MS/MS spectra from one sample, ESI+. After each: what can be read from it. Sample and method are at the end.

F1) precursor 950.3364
138.0553/113 C7H8NO2+,168.0658/243 C8H10NO3+,186.0769/205 C8H12NO4+,204.0864/999 C8H14NO5+,205.0892/95,366.1409/364 C14H24NO10+,367.1432/80,388.1081/129 C12H22NO13+,439.1465/109,512.1969/222 C20H34NO14+,513.2032/128,609.7026/199,610.1927/97,756.2399/92 C26H46NO24+,876.2925/210,876.8075/80,877.2991/117,950.3399/131 precursor
What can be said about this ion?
Ion formula probably C37H60NO27+. Class: Organooxygen compounds. (p = 0.59). Retention 12 s.
Structure candidates for C37H59NO27 [M+H]+, most likely first: CC(=O)NC1C2OC(CO)C(O)C1OC1OC(C)C(OC3OC(C)C(O)C(OC4OC(C)C(O)C(O2)C4O)C3OC2OC(C(=O)O)C(OC3OC(CO)C(O)C3O)C(O)C2O)C(O)C1O: 0.16; none of these: 0.84

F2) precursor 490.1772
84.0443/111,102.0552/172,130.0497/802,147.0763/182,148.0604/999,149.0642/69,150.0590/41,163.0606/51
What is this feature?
Probably not a sample metabolite as such: magnesium adduct ion, MgC17H30N4O11+. (p = 0.56). Retention 19 s.

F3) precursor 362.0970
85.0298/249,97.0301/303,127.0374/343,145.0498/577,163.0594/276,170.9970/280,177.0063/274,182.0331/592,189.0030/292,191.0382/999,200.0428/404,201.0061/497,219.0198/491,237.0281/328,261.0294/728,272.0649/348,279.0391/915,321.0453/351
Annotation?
Precursor loses C6H12O6 to 182.0331. No confident formula. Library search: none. Retention 22 s.

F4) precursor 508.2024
120.0805/999 C8H10N+,121.0844/119,145.0518/44,149.0580/65,166.0858/644 C9H12NO2+,167.0889/56,365.1065/74 C14H21O11+
Which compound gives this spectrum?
Ion formula probably C21H34NO13+. This ion alone may not settle the call. (p = 0.69). Retention 28 s.

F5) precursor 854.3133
126.0548/71 C6H8NO2+,138.0552/195 C7H8NO2+,163.0581/59,166.0896/86,168.0658/233 C8H10NO3+,186.0754/170 C8H12NO4+,204.0865/999 C8H14NO5+,205.0885/119,350.1481/83,365.1059/55 C14H21O11+,366.1392/408 C14H24NO10+,367.1440/64,511.1653/635 C20H31O15+,512.1676/158,512.1939/156,513.1890/56
Best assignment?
[M+H]+ of C32H55NO25: Glycan LNFP I, CC(=O)NC1C(OC2C(O)C(CO)OC(OC3C(CO)OC(O)C(O)C3O)C2O)OC(CO)C(O)C1OC1OC(CO)C(O)C(O)C1OC1OC(C)C(O)C(O)C1O, or an isomer much like it. Class: Organooxygen compounds. A better scan would help confirm this. (p = 0.90). Retention 29 s.
Structure candidates for C32H55NO25 [M+H]+, most likely first: CC(=O)NC1C(OC2C(CO)OC(OC3C(CO)OC(O)C(O)C3O)C(O)C2O)OC(CO)C(OC2OC(CO)C(O)C(O)C2O)C1OC1OC(C)C(O)C(O)C1O: 0.05; Glycan LNFP III, CC(=O)NC1C(OC2C(O)C(CO)OC(OC3C(CO)OC(O)C(O)C3O)C2O)OC(CO)C(OC2OC(CO)C(O)C(O)C2O)C1OC1OC(C)C(O)C(O)C1O: 0.05; Glycan LNFP I, CC(=O)NC1C(OC2C(O)C(CO)OC(OC3C(CO)OC(O)C(O)C3O)C2O)OC(CO)C(O)C1OC1OC(CO)C(O)C(O)C1OC1OC(C)C(O)C(O)C1O: 0.04; Lacto-N-fucopentaose-2, CC(=O)NC1C(OC2C(O)C(CO)OC(OC(C(O)CO)C(O)C(O)C=O)C2O)OC(CO)C(OC2OC(C)C(O)C(O)C2O)C1OC1OC(CO)C(O)C(O)C1O: 0.04; CC(=O)NC1C(OC2C(O)C(CO)OC(OC3C(CO)OC(O)C(O)C3O)C2O)OC(CO)C(OC2OC(C)C(O)C(O)C2O)C1OC1OC(CO)C(O)C(O)C1O: 0.03; none of these: 0.79

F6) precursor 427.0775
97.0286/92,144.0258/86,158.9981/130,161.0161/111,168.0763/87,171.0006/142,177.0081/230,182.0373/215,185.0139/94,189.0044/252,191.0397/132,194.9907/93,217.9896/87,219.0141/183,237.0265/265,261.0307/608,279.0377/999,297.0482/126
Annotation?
By mass alone: 168.0763 C7H10N3O2+, 97.0286 C5H5O2+. No confident formula. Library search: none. Retention 37 s.

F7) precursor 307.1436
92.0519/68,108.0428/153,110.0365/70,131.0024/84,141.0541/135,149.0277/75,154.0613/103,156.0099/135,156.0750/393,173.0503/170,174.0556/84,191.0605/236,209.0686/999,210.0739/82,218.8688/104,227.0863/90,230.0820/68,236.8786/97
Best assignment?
Ion formula probably C19H19N2O2+. Some main peaks are unassigned, so the spectrum may be mixed. Retention 231 s.

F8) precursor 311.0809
92.0500/89 C6H6N+ from *c1ccc(N)cc1,108.0445/404 C6H6NO+,127.0498/43 C5H7N2O2+,141.0532/62,154.0604/142 C6H8N3O2+ from *Nc1cc(OC)nc(OC)n1,155.0682/64,156.0110/225 C6H6NO2S+ from *S(=O)(=O)c1ccc(N)cc1,156.0768/999 C6H10N3O2+ from *Nc1cc(OC)nc(OC)n1,157.0792/82,173.0593/139,218.0234/90 C6H8N3O4S+ from *S(=O)(=O)Nc1cc(OC)nc(OC)n1,230.0806/76,245.1027/144 C12H13N4O2+ (loss of H2O2S),311.0809/127 precursor
Annotation?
[M+H]+ of C12H14N4O4S, probably Sulfadimethoxine, COc1cc(NS(=O)(=O)c2ccc(N)cc2)nc(OC)n1. Class: Benzene and substituted derivatives. (p = 0.78). Retention 232 s.
Structure candidates for C12H14N4O4S [M+H]+, most likely first: Sulfadimethoxine, COc1cc(NS(=O)(=O)c2ccc(N)cc2)nc(OC)n1: 0.78; sulphamoprine, COc1cc(OC)nc(NS(=O)(=O)c2ccc(N)cc2)n1: 0.09; Sulfadoxine, COc1ncnc(NS(=O)(=O)c2ccc(N)cc2)c1OC: 0.05; none of these: 0.08

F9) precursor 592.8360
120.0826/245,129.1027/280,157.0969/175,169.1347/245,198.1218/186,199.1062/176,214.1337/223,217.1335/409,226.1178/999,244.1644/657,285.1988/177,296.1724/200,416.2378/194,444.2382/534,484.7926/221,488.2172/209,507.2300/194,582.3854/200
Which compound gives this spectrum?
By mass alone: 129.1027 C6H13N2O+. No confident formula. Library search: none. Retention 240 s.

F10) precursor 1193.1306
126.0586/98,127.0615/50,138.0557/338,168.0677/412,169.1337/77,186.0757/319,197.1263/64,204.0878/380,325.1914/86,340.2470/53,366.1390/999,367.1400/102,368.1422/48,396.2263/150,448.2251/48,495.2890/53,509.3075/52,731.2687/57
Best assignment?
By mass alone: 169.1337 C9H17N2O+, 138.0557 C7H8NO2+. No confident formula. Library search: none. Retention 261 s.

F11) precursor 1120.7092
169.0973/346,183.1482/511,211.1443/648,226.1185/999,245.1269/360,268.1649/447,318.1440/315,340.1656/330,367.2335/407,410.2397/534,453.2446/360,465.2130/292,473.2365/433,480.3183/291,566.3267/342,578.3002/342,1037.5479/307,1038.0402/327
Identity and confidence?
By mass alone: 169.0973 C8H13N2O2+. No confident formula. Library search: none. Retention 279 s.

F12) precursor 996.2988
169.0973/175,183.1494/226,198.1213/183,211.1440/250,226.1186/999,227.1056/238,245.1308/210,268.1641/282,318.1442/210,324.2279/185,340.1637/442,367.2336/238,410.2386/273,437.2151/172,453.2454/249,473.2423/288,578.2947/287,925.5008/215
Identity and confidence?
By mass alone: 169.0973 C8H13N2O2+. No confident formula. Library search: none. Retention 280 s.

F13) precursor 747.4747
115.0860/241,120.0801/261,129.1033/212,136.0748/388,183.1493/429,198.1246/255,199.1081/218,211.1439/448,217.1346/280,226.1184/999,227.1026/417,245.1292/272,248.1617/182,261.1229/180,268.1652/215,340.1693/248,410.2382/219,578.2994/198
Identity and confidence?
By mass alone: 120.0801 C8H10N+, 115.0860 C5H11N2O+. Commonly read as 120.0801 (phenylalanine immonium), though other structures fit. No confident formula. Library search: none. Retention 281 s.

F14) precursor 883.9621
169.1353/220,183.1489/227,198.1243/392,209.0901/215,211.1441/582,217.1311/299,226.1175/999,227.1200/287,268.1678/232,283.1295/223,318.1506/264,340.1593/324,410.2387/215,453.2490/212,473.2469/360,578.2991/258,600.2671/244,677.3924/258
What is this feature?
No confident formula. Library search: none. Retention 286 s.

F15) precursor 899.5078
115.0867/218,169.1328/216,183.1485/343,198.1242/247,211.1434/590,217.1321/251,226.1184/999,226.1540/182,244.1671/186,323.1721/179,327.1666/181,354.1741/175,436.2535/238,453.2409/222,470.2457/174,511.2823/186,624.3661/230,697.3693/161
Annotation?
By mass alone: 115.0867 C5H11N2O+. No confident formula. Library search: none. Retention 301 s.

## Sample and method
Species: Homo sapiens
MS platform: maXis
Sample metadata: method: positive ESI, C18 RP-UPLC, maXis Impact, 10 uL injection; clinical group: healthy; extract: methanol-water (4:1); material: breast milk
Accession: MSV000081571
